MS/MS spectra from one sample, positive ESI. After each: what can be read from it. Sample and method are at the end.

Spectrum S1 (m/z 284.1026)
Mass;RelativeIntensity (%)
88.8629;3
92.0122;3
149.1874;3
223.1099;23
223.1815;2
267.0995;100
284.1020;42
Ion formula probably C15H14N3O3+. This scan alone may not settle the call. Elutes at 519 s.

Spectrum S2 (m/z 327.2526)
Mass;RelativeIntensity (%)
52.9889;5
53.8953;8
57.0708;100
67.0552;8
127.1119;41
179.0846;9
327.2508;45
Fragments: 127.1119 C8H15O+, 67.0552 C5H7+, 57.0708 C4H9+. Ion formula probably C19H35O4+. Elutes at 519 s.

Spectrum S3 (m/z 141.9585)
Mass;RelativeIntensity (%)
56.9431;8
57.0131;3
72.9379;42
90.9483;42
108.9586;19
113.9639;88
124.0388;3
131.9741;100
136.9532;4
Reads as inorganic or metal-containing ion. (p = 0.80). Elutes at 520 s.

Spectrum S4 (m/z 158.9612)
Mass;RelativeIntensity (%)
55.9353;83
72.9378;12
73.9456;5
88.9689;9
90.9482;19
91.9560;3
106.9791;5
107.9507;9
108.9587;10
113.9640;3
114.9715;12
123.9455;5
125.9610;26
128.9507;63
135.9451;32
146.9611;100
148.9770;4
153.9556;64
Reads as inorganic or metal-containing ion. (p = 0.80). Elutes at 526 s.

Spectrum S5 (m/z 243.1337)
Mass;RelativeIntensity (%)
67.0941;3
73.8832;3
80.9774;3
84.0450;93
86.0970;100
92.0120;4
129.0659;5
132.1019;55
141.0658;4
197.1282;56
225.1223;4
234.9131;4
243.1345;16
Mass differences fit CH2O2 to 197.1282. Assigned ions: 86.0970 C5H12N+, 84.0450 C4H6NO+. Ion C11H19N2O4+, likely [M+H]+ of C11H18N2O4; structure open. Likely class: Carboxylic acids and derivatives. (p = 0.82). Elutes at 529 s.
Possible structures for C11H18N2O4 [M+H]+ (probability): 3-(5-butan-2-yl-3,6-dioxopiperazin-2-yl)propanoic acid, CCC(C)C1NC(=O)C(CCC(=O)O)NC1=O (4%); PyroglutamylIsoleucine, CCC(C)C(NC(=O)C1CCC(=O)N1)C(=O)O (4%); Pyroglutamylleucine, CC(C)CC(NC(=O)C1CCC(=O)N1)C(=O)O (4%); something else (88%)

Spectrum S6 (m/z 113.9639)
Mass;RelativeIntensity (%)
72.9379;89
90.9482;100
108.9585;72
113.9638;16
Reads as iron adduct ion (FeC2H4NO+). (p = 0.97). Elutes at 537 s.

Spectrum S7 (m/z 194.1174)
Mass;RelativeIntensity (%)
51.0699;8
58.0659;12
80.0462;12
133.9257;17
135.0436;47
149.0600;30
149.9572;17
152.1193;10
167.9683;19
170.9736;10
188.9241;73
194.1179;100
Mass differences fit C2H7N to 149.0600, C3H9N to 135.0436. The ion is C11H16NO2+. This scan alone may not settle the call. Elutes at 538 s.

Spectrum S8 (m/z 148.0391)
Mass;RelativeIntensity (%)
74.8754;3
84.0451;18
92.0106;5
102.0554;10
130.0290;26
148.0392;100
Mass differences fit H2O to 130.0290. Ion C8H6NO2+, likely [M+H]+ of C8H5NO2; structure open. Elutes at 540 s.

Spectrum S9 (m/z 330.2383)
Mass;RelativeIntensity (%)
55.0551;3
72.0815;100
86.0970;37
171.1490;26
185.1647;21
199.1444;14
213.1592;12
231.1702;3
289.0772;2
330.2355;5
Assigned ions: 199.1444 C10H19N2O2+, 185.1647 C10H21N2O+, 171.1490 C9H19N2O+, 86.0970 C5H12N+, 72.0815 C4H10N+. [M+H]+ of C16H31N3O4; a weak lead is Val-Val-Ile, CCC(C)C(NC(=O)C(NC(=O)C(N)C(C)C)C(C)C)C(=O)O or something close to it. Likely class: Polypeptides. (p = 0.53). Elutes at 544 s.
Possible structures for C16H31N3O4 [M+H]+ (probability): Val-Val-Ile, CCC(C)C(NC(=O)C(NC(=O)C(N)C(C)C)C(C)C)C(=O)O (21%); Val-Ile-Val, CCC(C)C(NC(=O)C(N)C(C)C)C(=O)NC(C(=O)O)C(C)C (13%); something else (66%)

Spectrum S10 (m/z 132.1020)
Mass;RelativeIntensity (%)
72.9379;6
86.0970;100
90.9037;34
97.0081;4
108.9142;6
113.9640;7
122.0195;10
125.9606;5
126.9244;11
Mass differences fit CH2O2 to 86.0970. [M+H]+ of C6H13NO2; a weak lead is Leucine, CC(C)CC(N)C(=O)O or something close to it. Likely class: Carboxylic acids and derivatives. (p = 0.56). Elutes at 546 s.
Possible structures for C6H13NO2 [M+H]+ (probability): Leucine, CC(C)CC(N)C(=O)O (56%); Isoleucine, CCC(C)C(N)C(=O)O (10%); something else (34%)

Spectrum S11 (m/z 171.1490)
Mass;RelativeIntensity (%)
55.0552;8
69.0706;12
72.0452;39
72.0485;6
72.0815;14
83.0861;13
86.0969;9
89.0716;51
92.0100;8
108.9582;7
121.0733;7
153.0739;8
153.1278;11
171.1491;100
Main product ions: 89.0716 C3H9N2O+, 72.0452 C3H6NO+. Ion C9H19N2O+, likely [M+H]+ of C9H18N2O; structure open. (p = 0.86). Elutes at 547 s.
Possible structures for C9H18N2O [M+H]+ (probability): 3-Cyclohexyl-1,1-dimethylurea, CN(C)C(=O)NC1CCCCC1 (25%); something else (75%)

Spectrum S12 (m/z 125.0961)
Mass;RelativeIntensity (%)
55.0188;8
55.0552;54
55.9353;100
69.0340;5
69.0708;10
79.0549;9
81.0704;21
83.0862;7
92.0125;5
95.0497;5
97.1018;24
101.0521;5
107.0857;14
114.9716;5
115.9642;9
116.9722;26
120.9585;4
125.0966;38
Mass differences fit H2O to 107.0857, CO to 97.1018. Main product ions: 97.1018 C7H13+, 81.0704 C6H9+, 55.0552 C4H7+. The ion is C8H13O+. Elutes at 550 s.

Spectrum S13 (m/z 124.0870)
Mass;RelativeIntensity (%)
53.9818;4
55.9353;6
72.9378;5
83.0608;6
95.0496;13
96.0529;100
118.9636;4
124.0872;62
By mass alone: 95.0496 C6H7O+, 83.0608 C4H7N2+. Formula: undetermined. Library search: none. Elutes at 551 s.

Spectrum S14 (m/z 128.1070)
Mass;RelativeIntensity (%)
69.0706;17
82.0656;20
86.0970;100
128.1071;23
Mass differences fit C2H2O to 86.0970, C2H6O to 82.0656. Fragments: 86.0970 C5H12N+, 82.0656 C5H8N+, 69.0706 C5H9+. Ion C7H14NO+, likely [M+H]+ of C7H13NO; structure open. (p = 0.84). Elutes at 552 s.
Possible structures for C7H13NO [M+H]+ (probability): 1-acetylpiperidine, CC(=O)N1CCCCC1 (47%); N-(3-methylbut-3-en-2-yl)acetamide, C=C(C)C(C)NC(C)=O (5%); something else (48%)

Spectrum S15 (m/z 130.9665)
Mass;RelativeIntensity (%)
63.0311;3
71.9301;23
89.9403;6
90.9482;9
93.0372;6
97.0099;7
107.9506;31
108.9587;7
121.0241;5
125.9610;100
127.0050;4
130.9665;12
Reads as inorganic or metal-containing ion. (p = 0.80). Elutes at 553 s.

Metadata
MS platform: Q Exactive
Study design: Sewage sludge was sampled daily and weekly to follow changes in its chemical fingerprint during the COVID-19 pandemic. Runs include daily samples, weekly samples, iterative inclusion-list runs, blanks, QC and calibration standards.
Material: sewage sludge
Method: iterative inclusion list acquisition
Study: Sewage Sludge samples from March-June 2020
